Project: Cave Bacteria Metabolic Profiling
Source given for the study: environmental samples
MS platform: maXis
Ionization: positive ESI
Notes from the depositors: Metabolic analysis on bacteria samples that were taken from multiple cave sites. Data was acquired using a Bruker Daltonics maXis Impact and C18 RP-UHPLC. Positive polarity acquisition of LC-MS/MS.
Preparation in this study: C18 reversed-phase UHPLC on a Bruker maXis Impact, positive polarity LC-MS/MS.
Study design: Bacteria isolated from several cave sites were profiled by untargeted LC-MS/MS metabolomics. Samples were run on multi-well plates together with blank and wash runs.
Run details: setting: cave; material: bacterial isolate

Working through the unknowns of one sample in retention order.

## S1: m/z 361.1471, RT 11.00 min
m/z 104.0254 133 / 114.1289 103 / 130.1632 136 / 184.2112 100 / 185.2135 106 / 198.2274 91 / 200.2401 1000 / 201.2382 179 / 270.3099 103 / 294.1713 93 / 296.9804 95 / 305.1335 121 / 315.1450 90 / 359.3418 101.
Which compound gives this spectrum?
By mass alone: 114.1289 C7H16N+. No formula scored well. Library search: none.

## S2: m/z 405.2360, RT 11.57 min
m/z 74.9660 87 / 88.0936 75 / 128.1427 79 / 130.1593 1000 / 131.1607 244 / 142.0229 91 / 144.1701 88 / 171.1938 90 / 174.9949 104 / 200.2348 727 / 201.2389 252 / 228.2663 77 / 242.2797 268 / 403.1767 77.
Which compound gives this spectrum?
By mass alone: 130.1593 C8H20N+, 128.1427 C8H18N+. No formula scored well. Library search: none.

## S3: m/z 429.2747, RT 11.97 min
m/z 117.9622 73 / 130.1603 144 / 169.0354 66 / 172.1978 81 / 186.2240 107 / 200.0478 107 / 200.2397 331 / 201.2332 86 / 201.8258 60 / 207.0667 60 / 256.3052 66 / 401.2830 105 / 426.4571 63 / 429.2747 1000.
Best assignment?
Losses from the precursor: CO to 401.2830. Ranked ion formulas (unconfirmed): C25H37N2O4+ (score 0.53, explains 65%). If right, neutral C25H36N2O4, [M+H]+. Assuming C25H37N2O4+: assigned ions: 401.2830 C24H37N2O3+, 207.0667 C11H11O4+, 201.2332 C12H29N2+, 200.2397 C13H30N+, 186.2240 C12H28N+, 130.1603 C8H20N+. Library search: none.

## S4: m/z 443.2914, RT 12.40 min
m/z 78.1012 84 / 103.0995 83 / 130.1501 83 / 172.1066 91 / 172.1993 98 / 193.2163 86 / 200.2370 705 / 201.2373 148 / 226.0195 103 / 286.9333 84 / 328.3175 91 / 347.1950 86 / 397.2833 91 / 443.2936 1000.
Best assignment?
Losses from the precursor: CH2O2 to 397.2833. By mass alone: 103.0995 C3H11N4+. No formula scored well. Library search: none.

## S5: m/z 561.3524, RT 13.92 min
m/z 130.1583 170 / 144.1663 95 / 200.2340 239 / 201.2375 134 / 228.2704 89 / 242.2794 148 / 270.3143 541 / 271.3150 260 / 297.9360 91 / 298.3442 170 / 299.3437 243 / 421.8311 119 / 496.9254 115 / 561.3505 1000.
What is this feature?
By mass alone: 130.1583 C8H20N+. No formula scored well. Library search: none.
